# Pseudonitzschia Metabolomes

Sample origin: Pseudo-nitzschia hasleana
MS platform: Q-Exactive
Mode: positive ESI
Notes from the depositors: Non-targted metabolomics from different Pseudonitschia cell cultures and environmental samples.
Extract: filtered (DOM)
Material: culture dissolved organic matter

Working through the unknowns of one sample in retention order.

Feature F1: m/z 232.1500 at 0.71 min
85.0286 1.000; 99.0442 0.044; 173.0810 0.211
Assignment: No formula scored well. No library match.

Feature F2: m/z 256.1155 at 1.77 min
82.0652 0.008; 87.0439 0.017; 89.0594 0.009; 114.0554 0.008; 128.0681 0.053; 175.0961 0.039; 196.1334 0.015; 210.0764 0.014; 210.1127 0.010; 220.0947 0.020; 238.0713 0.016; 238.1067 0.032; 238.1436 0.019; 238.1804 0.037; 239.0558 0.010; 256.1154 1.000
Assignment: Ion formula probably C10H19NNaO5+.

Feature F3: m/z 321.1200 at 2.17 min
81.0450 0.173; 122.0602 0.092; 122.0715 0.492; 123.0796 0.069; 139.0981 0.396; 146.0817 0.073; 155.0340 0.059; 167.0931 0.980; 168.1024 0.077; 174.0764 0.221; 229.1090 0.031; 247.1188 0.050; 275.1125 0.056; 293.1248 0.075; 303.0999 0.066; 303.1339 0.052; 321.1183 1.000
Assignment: Tentative formulas, best first: C14H17N4O5+ (score 0.59, explains 85%). The first would be C14H16N4O5 as [M+H]+. Under C14H17N4O5+: fragment formulas: 293.1248 C13H17N4O4+, 247.1188 C12H15N4O2+, 174.0764 C7H12NO4+, 168.1024 C9H14NO2+, 167.0931 C7H11N4O+, 155.0340 C7H7O4+, 146.0817 C6H12NO3+, 139.0981 C6H11N4+, 122.0715 C6H8N3+, 122.0602 C7H8NO+, 81.0450 C4H5N2+. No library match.

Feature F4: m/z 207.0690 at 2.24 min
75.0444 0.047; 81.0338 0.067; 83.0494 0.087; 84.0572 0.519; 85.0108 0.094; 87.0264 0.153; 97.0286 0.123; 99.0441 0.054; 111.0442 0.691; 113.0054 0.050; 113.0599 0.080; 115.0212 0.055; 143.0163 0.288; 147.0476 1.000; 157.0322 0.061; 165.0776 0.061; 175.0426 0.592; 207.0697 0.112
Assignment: C8H15O4S+; most likely C8H14O4S as [M+H]+. No structure assigned.
Annotated peaks: m/z 75.0444 C3H7O2+ | m/z 81.0338 C5H5O+ | m/z 83.0494 C5H7O+ | m/z 85.0108 C4H5S+ | m/z 87.0264 C4H7S+ | m/z 97.0286 C5H5O2+ | m/z 99.0441 C5H7O2+ | m/z 111.0442 C6H7O2+ (C2H8O2S lost) | m/z 113.0054 C5H5OS+ (C3H10O3 lost) | m/z 113.0599 C6H9O2+ (C2H6O2S lost) | m/z 115.0212 C5H7OS+ (C3H8O3 lost) | m/z 143.0163 C6H7O2S+ (C2H8O2 lost) | m/z 147.0476 C6H11O2S+ (C2H4O2 lost) | m/z 157.0322 C7H9O2S+ (CH6O2 lost) | m/z 175.0426 C7H11O3S+ (CH4O lost) | m/z 207.0697 precursor

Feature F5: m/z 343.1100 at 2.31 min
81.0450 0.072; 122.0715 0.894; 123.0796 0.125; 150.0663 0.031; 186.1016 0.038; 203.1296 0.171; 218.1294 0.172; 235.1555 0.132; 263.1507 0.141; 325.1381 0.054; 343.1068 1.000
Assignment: Small ions: 122.0715 C6H8N3+, 81.0450 C4H5N2+. No formula scored well. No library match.

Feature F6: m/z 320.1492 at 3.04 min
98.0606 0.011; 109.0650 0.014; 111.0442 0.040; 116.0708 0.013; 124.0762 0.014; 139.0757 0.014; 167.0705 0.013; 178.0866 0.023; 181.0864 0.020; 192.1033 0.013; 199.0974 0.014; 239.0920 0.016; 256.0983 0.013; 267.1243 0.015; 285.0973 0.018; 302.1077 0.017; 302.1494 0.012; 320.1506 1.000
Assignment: Ion formula probably C17H22NO5+.
Annotated peaks: m/z 98.0606 C5H8NO+ | m/z 109.0650 C7H9O+ | m/z 111.0442 C6H7O2+ | m/z 116.0708 C5H10NO2+ | m/z 124.0762 C7H10NO+ | m/z 139.0757 C8H11O2+ | m/z 167.0705 C9H11O3+ | m/z 178.0866 C10H12NO2+ | m/z 181.0864 C10H13O3+ | m/z 199.0974 C10H15O4+ | m/z 239.0920 C12H15O5+ (C5H7N lost) | m/z 320.1506 precursor

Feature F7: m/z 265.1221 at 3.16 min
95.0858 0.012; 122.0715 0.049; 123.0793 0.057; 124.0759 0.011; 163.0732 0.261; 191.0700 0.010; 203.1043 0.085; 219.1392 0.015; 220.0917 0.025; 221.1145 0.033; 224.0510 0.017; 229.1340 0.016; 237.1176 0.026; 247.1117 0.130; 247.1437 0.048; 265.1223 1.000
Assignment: Ion formula probably C18H17O2+. The call may need more than this one scan.

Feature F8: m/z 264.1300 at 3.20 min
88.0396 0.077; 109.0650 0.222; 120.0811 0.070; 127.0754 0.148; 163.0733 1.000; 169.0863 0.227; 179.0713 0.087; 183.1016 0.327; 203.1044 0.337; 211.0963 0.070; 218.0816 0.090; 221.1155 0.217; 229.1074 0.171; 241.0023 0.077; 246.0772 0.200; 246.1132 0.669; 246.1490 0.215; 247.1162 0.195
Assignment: Small ions: 127.0754 C7H11O2+. No formula scored well. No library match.

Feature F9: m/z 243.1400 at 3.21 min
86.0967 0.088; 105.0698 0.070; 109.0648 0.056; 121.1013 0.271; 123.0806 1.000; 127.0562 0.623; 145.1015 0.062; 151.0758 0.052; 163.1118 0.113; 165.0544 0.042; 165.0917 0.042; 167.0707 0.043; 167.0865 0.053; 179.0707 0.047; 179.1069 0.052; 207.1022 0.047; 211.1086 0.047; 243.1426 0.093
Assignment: Small ions: 151.0758 C9H11O2+, 145.1015 C11H13+, 123.0806 C8H11O+, 121.1013 C9H13+, 109.0648 C7H9O+. No formula scored well. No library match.

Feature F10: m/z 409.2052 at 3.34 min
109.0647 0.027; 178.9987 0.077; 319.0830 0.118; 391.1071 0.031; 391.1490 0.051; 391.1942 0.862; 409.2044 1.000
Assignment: Neutral losses: H2O to 391.1942. No formula scored well. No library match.

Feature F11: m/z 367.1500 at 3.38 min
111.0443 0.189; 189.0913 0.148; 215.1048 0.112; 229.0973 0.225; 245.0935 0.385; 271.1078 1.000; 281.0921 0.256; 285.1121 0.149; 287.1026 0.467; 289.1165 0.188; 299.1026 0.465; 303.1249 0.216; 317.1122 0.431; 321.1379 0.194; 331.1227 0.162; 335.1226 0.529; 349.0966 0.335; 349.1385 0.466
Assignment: C17H23N2O7+; most likely C17H22N2O7 as [M+H]+. No structure assigned.
Annotated peaks: m/z 111.0443 C6H7O2+ | m/z 189.0913 C12H13O2+ | m/z 229.0973 C13H13N2O2+ | m/z 271.1078 C15H15N2O3+ (C2H8O4 lost) | m/z 281.0921 C16H13N2O3+ (CH10O4 lost) | m/z 287.1026 C15H15N2O4+ (C2H8O3 lost) | m/z 289.1165 C12H19NO7+• | m/z 299.1026 C16H15N2O4+ (CH8O3 lost) | m/z 349.1385 C17H21N2O6+ (H2O lost)

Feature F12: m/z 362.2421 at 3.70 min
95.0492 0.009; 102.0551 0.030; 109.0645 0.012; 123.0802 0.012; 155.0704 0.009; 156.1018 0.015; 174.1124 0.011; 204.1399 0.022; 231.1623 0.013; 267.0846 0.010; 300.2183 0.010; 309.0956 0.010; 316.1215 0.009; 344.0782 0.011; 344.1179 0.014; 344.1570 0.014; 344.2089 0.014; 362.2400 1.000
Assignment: [M+Na]+ of C18H33N3O3; best candidate, uncertain: O=C1CCCCCNC(=O)CCCCCNC(=O)CCCCCN1. Another ion of the same compound would help confirm this.
Annotated peaks: m/z 95.0492 C6H7O+ | m/z 102.0551 C4H8NO2+ | m/z 109.0645 C7H9O+ | m/z 123.0802 C8H11O+ | m/z 155.0704 C8H11O3+ | m/z 156.1018 C8H14NO2+ | m/z 174.1124 C8H16NO3+ | m/z 231.1623 C15H21NO+• | m/z 300.2183 C17H29N2NaO+• | m/z 362.2400 precursor

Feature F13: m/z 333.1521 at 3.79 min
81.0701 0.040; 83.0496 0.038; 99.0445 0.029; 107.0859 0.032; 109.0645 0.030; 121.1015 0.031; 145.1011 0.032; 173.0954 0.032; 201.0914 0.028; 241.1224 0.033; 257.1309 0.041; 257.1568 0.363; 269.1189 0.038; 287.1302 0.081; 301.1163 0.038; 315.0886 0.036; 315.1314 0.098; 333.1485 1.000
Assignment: Small ions: 145.1011 C11H13+, 121.1015 C9H13+, 109.0645 C7H9O+, 107.0859 C8H11+, 99.0445 C5H7O2+, 83.0496 C5H7O+, 81.0701 C6H9+. Tentative formulas, best first: C19H25O3S+ (score 0.16, explains 60%). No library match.

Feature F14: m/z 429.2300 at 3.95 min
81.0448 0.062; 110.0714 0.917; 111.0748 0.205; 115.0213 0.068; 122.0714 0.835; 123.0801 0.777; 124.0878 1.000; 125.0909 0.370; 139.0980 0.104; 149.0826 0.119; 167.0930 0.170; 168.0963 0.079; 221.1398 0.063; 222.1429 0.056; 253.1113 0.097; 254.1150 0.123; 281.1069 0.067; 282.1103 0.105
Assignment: Small ions: 167.0930 C7H11N4O+, 149.0826 C7H9N4+, 139.0980 C6H11N4+, 123.0801 C8H11O+, 122.0714 C6H8N3+, 110.0714 C5H8N3+, 81.0448 C4H5N2+. No formula scored well. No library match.

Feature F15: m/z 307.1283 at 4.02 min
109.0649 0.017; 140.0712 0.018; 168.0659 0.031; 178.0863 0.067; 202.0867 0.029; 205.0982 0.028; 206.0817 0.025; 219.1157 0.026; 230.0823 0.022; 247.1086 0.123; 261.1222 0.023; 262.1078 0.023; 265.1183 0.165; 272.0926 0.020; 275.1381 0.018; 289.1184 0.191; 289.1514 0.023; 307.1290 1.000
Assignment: C15H19N2O5+; most likely C15H18N2O5 as [M+H]+. No structure assigned.
Annotated peaks: m/z 109.0649 C7H9O+ | m/z 140.0712 C7H10NO2+ | m/z 168.0659 C8H10NO3+ | m/z 178.0863 C10H12NO2+ | m/z 202.0867 C12H12NO2+ | m/z 205.0982 C11H13N2O2+ | m/z 206.0817 C11H12NO3+ | m/z 230.0823 C13H12NO3+ (C2H7NO2 lost) | m/z 247.1086 C13H15N2O3+ (C2H4O2 lost) | m/z 262.1078 C14H16NO4+ (CH3NO lost) | m/z 265.1183 C13H17N2O4+ (C2H2O lost) | m/z 272.0926 C15H14NO4+ (H2O + NH3 lost) | m/z 289.1184 C15H17N2O4+ (H2O lost) | m/z 307.1290 precursor

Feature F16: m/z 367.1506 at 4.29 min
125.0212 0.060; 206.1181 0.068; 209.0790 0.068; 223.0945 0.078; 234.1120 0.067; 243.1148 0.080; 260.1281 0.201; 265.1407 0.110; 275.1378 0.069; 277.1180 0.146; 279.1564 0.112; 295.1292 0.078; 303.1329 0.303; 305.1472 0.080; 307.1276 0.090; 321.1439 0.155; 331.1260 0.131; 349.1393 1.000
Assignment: C17H23N2O7+; most likely C17H22N2O7 as [M+H]+. No structure assigned.
Annotated peaks: m/z 206.1181 C12H16NO2+ | m/z 234.1120 C13H16NO3+ | m/z 260.1281 C15H18NO3+ | m/z 277.1180 C14H17N2O4+ (C3H6O3 lost) | m/z 295.1292 C14H19N2O5+ (C3H4O2 lost) | m/z 321.1439 C16H21N2O5+ (CH2O2 lost) | m/z 349.1393 C17H21N2O6+ (H2O lost)

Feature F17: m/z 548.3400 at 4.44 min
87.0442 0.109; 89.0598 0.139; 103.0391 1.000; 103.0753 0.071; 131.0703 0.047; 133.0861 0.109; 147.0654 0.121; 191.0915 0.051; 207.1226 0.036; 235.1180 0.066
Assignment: Small ions: 147.0654 C6H11O4+, 133.0861 C6H13O3+, 103.0753 C5H11O2+, 103.0391 C4H7O3+, 89.0598 C4H9O2+, 87.0442 C4H7O2+. No formula scored well. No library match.

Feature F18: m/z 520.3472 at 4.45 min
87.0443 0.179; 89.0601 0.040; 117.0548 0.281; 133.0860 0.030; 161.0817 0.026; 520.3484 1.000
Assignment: C25H47N5NaO5+; most likely C25H47N5O5 as [M+Na]+. No structure assigned. Another ion of the same compound would help confirm this.
Annotated peaks: m/z 87.0443 C4H7O2+ | m/z 117.0548 C5H9O3+ | m/z 520.3484 precursor

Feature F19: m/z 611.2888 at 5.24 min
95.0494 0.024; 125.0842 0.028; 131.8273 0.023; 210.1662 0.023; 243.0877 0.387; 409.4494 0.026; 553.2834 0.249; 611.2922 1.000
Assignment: Composition C25H48NaO15+; not identified further. Another ion of the same compound would help confirm this.

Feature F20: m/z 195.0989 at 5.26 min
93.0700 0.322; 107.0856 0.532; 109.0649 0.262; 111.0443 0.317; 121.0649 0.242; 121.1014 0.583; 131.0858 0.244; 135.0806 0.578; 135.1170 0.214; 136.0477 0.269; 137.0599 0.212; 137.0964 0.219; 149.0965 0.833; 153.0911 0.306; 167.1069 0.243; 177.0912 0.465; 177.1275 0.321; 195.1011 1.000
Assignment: Small ions: 137.0599 C8H9O2+, 121.0649 C8H9O+. No formula scored well. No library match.

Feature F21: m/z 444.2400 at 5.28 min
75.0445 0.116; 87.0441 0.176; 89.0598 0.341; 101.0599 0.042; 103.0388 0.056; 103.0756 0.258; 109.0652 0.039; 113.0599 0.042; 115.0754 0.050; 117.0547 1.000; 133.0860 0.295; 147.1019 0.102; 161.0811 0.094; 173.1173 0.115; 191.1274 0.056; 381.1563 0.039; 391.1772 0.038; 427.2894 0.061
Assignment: Small ions: 173.1173 C9H17O3+, 161.0811 C7H13O4+, 147.1019 C7H15O3+, 133.0860 C6H13O3+, 117.0547 C5H9O3+, 103.0756 C5H11O2+, 103.0388 C4H7O3+, 89.0598 C4H9O2+, 87.0441 C4H7O2+, 75.0445 C3H7O2+. No formula scored well. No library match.

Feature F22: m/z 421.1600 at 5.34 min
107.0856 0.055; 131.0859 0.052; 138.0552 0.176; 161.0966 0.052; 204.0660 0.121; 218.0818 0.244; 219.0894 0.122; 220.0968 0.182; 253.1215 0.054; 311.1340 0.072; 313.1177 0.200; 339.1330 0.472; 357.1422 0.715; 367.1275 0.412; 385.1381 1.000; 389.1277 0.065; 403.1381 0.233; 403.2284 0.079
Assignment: Neutral losses: 2 H2O to 385.1381, 3 H2O to 367.1275, C8H13NO5 to 218.0818. Small ions: 138.0552 C7H8NO2+, 131.0859 C10H11+, 107.0856 C8H11+. No formula scored well. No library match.

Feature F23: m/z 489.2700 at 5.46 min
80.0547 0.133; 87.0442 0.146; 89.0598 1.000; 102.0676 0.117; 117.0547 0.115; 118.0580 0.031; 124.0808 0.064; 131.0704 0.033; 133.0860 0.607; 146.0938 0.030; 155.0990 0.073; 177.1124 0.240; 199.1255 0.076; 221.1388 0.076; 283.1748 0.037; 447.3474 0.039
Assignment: Small ions: 133.0860 C6H13O3+, 117.0547 C5H9O3+, 89.0598 C4H9O2+, 87.0442 C4H7O2+. Tentative formulas, best first: C24H41O10+ (score 0.42, explains 76%). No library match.

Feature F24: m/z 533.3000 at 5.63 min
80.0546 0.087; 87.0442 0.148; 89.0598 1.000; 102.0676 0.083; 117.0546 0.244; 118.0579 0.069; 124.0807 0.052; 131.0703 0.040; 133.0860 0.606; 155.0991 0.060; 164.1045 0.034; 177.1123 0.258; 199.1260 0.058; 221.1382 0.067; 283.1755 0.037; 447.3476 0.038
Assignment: Tentatively COC(=O)COCCOCCOCCOCCOCCOCCOCCOCCOCC(=O)OC or a related isomer (C22H42O13, [M+NH4]+). Likely class: Carboxylic acids and derivatives. The selected precursor is its M+1 isotope peak.

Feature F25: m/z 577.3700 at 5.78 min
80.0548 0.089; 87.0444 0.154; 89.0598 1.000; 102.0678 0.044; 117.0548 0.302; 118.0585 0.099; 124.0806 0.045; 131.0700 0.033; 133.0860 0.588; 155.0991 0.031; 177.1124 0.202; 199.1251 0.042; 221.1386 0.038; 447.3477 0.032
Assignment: Small ions: 133.0860 C6H13O3+, 117.0548 C5H9O3+, 89.0598 C4H9O2+, 87.0444 C4H7O2+. No formula scored well. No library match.
